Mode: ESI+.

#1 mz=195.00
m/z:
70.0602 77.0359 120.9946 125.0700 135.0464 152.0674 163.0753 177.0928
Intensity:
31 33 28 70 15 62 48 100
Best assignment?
Likely inorganic or metal-containing ion. A better scan would help confirm this. Eluted at 147 s.

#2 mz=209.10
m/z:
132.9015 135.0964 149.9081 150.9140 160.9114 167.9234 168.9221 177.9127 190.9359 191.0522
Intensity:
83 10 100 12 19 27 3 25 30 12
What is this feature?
Likely inorganic or metal-containing ion. Eluted at 147 s.

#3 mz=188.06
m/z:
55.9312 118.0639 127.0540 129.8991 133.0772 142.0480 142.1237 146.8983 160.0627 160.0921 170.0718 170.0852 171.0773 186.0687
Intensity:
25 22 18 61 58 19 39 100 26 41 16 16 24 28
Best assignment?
Likely inorganic or metal-containing ion. A better scan would help confirm this. Eluted at 148 s.

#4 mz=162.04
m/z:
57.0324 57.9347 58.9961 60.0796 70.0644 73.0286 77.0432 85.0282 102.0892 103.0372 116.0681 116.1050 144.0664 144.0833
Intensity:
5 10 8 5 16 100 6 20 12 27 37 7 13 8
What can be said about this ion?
By mass alone: 85.0282 C4H5O2+, 73.0286 C3H5O2+. Commonly read as 85.0282 (the acylcarnitine marker), though other structures fit. Eluted at 148 s.

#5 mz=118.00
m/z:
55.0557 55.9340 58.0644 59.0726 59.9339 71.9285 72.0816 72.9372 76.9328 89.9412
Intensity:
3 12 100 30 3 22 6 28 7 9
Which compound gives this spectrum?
Likely inorganic or metal-containing ion. Eluted at 149 s.

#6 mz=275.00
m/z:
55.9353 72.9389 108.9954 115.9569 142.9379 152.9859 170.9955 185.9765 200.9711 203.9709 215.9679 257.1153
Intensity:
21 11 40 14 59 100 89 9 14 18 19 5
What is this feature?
Likely inorganic or metal-containing ion. A better scan would help confirm this. Eluted at 148 s.

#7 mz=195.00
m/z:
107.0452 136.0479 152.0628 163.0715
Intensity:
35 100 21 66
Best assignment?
Likely inorganic or metal-containing ion. A better scan would help confirm this. Eluted at 150 s.

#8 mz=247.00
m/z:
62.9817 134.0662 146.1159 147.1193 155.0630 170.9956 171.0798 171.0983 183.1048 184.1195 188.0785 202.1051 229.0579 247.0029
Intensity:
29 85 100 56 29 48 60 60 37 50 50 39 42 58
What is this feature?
Likely inorganic or metal-containing ion. A better scan would help confirm this. Eluted at 150 s.

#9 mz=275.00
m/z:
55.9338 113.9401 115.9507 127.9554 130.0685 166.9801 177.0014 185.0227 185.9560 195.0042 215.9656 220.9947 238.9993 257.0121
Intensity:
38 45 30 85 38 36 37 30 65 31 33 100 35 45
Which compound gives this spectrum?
Likely inorganic or metal-containing ion. A better scan would help confirm this. Eluted at 150 s.

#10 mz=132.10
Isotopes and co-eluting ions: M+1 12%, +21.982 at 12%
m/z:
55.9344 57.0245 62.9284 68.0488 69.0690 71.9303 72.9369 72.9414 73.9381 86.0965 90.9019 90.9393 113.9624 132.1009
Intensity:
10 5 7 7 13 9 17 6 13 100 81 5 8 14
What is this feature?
By mass alone: 86.0965 C5H12N+. Commonly read as 86.0965 (leucine or isoleucine immonium), though other structures fit. Eluted at 149 s.

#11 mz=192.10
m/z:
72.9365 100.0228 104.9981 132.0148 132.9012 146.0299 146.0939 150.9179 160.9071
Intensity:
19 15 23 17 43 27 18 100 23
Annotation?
Likely inorganic or metal-containing ion. A better scan would help confirm this. Eluted at 149 s.

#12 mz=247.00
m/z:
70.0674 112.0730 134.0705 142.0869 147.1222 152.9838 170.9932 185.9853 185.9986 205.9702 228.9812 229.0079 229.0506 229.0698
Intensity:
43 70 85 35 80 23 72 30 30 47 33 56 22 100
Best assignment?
Likely inorganic or metal-containing ion. A better scan would help confirm this. Eluted at 147 s.

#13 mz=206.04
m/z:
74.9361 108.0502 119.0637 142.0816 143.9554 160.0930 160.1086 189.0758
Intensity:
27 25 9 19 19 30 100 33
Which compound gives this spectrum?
Likely inorganic or metal-containing ion. A better scan would help confirm this. Eluted at 148 s.

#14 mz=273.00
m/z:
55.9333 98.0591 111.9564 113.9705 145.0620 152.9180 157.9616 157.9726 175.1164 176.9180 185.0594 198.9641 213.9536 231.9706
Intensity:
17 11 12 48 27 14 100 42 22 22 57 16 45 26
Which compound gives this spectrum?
Likely inorganic or metal-containing ion. A better scan would help confirm this. Eluted at 148 s.

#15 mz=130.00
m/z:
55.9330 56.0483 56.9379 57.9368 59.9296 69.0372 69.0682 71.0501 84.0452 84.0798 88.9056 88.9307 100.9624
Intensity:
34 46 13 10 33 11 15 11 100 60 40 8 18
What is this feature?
Likely inorganic or metal-containing ion. A better scan would help confirm this. Eluted at 149 s.

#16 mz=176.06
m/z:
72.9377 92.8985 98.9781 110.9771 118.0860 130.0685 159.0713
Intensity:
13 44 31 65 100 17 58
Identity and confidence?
Likely inorganic or metal-containing ion. A better scan would help confirm this. Eluted at 148 s.

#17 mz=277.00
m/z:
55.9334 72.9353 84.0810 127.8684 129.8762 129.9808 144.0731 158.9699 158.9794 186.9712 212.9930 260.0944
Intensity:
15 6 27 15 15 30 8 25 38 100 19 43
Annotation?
Likely inorganic or metal-containing ion. A better scan would help confirm this. The spectrum may be mixed. Eluted at 149 s.

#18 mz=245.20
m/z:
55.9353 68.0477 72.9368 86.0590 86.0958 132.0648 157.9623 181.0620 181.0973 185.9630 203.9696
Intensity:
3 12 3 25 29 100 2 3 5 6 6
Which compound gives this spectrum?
Likely inorganic or metal-containing ion. A better scan would help confirm this. Eluted at 150 s.

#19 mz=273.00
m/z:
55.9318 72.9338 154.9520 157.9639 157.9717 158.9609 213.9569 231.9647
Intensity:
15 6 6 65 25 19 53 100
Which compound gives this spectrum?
Likely inorganic or metal-containing ion. A better scan would help confirm this. Eluted at 150 s.

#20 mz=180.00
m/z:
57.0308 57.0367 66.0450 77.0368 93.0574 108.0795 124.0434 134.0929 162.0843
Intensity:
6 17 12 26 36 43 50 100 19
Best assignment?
Likely inorganic or metal-containing ion. A better scan would help confirm this. Eluted at 150 s.

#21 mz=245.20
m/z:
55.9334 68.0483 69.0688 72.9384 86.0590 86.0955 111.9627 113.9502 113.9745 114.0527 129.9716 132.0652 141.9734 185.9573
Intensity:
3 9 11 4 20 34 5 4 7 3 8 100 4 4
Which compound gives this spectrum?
Likely inorganic or metal-containing ion. A better scan would help confirm this. Eluted at 147 s.

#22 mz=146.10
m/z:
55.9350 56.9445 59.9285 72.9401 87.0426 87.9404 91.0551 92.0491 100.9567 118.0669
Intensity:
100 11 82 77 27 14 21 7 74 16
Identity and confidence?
Likely inorganic or metal-containing ion. Eluted at 149 s.

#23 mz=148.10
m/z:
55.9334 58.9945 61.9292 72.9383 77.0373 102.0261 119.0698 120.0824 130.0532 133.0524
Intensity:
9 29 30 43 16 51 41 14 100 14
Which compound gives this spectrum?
Likely inorganic or metal-containing ion. A better scan would help confirm this. Eluted at 148 s.

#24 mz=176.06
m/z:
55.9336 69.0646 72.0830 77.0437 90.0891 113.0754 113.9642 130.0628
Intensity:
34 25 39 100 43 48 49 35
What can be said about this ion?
Likely inorganic or metal-containing ion. A better scan would help confirm this. Eluted at 151 s.

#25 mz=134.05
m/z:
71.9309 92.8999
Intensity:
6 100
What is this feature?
Likely inorganic or metal-containing ion. A better scan would help confirm this. Eluted at 148 s.

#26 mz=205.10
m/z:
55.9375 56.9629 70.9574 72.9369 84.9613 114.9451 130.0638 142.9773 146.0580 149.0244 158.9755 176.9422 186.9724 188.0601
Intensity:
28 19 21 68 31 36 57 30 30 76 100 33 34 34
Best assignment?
Likely inorganic or metal-containing ion. A better scan would help confirm this. Eluted at 149 s.

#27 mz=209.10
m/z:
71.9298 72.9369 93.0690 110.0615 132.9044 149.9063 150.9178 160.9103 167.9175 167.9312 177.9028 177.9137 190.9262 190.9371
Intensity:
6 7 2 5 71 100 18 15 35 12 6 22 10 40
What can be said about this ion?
Likely inorganic or metal-containing ion. Eluted at 150 s.

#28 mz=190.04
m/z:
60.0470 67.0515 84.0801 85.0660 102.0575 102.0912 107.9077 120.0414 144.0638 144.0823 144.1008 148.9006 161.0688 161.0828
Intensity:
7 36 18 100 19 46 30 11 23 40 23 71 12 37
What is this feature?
Likely inorganic or metal-containing ion. A better scan would help confirm this. Eluted at 148 s.

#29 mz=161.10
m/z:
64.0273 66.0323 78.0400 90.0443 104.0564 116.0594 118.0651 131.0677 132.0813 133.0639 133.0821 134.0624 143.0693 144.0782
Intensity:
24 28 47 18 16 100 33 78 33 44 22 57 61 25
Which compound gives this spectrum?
Likely inorganic or metal-containing ion. A better scan would help confirm this. Eluted at 149 s.

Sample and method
Source: Mus musculus
MS platform: ABI Sciex 5600 TripleTOF
Sample: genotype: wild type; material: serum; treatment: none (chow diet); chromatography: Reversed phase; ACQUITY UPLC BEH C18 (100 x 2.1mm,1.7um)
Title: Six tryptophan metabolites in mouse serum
